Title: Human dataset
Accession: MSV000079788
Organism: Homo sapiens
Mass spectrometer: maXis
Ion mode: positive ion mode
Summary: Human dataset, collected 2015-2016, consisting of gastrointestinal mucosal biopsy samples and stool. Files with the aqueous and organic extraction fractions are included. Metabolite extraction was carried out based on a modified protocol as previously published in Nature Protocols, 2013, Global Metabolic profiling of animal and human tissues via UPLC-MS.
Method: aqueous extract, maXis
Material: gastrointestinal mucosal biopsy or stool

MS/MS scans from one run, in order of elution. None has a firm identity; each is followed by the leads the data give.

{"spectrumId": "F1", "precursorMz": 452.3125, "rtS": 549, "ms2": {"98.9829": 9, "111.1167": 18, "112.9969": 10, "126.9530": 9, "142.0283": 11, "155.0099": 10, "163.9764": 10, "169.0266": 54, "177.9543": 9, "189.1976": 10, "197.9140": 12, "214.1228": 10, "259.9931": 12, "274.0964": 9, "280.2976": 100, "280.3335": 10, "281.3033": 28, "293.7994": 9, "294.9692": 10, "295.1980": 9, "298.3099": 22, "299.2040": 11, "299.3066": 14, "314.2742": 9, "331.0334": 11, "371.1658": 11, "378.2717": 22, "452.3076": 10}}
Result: Probably LPE O-17:1, C22H46NO6P, as [M+H]+.

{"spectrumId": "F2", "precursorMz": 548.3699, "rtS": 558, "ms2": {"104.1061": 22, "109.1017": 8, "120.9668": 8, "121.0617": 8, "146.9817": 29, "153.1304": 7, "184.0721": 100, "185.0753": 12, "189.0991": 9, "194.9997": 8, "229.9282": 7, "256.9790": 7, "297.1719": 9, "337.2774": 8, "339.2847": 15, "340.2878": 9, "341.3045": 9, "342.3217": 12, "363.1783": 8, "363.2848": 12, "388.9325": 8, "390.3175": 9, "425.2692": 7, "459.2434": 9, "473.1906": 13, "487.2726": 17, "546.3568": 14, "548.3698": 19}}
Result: Probably LPC 20:2, C28H54NO7P, as [M+H]+. Estimated probability 0.84.
Peaks:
104.1061: C5H14NO+
109.1017: C8H13+
120.9668: C2H2O4P+
184.0721: C5H15NO4P+
339.2847: C21H39O3+
341.3045: C21H41O3+
363.2848: C23H39O3+
548.3698: precursor

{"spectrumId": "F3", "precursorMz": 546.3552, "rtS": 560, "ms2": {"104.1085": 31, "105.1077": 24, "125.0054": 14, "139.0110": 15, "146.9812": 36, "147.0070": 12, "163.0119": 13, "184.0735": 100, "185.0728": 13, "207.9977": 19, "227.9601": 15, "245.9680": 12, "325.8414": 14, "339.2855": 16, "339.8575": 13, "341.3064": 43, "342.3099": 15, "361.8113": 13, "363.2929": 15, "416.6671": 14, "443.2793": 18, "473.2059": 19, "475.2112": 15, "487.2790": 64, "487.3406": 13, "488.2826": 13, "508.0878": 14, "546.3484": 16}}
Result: Tentative composition C26H54NNaO7P+. This scan alone may not settle the call.

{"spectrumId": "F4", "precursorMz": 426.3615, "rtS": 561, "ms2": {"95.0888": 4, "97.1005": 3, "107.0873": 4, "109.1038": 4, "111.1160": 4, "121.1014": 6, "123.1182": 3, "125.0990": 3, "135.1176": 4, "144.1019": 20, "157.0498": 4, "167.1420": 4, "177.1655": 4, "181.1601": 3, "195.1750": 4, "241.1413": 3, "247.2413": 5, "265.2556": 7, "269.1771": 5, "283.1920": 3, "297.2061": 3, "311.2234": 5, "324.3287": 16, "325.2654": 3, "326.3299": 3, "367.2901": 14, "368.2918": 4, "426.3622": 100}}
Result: Low-mass fragments fit 144.1019 C7H14NO2+, 121.1014 C9H13+, 111.1160 C8H15+, 97.1005 C7H13+.

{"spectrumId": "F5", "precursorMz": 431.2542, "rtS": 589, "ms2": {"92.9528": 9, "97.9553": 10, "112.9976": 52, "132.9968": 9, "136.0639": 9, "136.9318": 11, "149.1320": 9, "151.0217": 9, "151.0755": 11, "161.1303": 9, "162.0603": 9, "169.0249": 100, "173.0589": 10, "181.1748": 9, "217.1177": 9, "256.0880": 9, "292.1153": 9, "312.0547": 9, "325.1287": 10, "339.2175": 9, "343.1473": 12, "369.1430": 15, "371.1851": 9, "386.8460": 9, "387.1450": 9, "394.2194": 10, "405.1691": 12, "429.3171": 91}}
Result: Low-mass fragments fit 151.0755 C9H11O2+, 149.1320 C11H17+.

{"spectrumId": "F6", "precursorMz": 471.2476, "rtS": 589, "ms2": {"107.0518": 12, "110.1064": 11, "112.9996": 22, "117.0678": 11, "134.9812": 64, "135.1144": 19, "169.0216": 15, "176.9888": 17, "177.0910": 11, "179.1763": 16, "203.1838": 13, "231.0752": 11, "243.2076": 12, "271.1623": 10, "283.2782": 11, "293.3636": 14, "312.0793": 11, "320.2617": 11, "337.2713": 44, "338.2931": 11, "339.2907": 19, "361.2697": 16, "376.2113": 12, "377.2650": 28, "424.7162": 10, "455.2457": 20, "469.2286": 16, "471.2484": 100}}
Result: Tentatively CCCCCC=CCC=CCCCCCCCC(=O)OCC(O)COP(=O)(O)OC or a related isomer (C22H41O7P, [M+Na]+). Likely class: Glycerophospholipids. This ion alone may not settle the call. Estimated probability 0.51.
Peaks:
134.9812: CH5NaO4P+
177.0910: C11H13O2+
361.2697: C21H38NaO3+
377.2650: C21H38NaO4+ loss of CH3O3P
471.2484: precursor

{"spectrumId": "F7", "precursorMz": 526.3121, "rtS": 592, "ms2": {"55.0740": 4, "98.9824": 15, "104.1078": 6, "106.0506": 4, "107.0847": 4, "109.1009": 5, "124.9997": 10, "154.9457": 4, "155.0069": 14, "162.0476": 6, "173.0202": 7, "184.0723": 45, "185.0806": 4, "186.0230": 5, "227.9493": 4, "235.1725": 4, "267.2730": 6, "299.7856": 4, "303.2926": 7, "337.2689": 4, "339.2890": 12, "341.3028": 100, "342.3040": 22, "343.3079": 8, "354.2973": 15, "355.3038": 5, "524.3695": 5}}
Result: Probably LPS 18:0, C24H48NO9P, as [M+H]+. Estimated probability 0.88.
Peaks:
98.9824: H4O4P+
107.0847: C8H11+
109.1009: C8H13+
124.9997: C2H6O4P+
173.0202: C3H10O6P+
184.0723: C5H15NO4P+
185.0806: C9H13O4+
339.2890: C21H39O3+
341.3028: C21H41O3+
354.2973: C21H40NO3+

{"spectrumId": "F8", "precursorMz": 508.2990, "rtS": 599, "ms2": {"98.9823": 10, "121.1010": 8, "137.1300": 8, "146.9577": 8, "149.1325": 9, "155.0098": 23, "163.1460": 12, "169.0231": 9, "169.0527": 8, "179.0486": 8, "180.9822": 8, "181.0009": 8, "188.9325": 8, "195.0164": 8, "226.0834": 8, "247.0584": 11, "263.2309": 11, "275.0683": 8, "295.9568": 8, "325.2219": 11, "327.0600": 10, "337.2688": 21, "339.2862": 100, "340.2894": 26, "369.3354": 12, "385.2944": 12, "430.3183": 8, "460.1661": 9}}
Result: Low-mass fragments fit 149.1325 C11H17+, 121.1010 C9H13+.
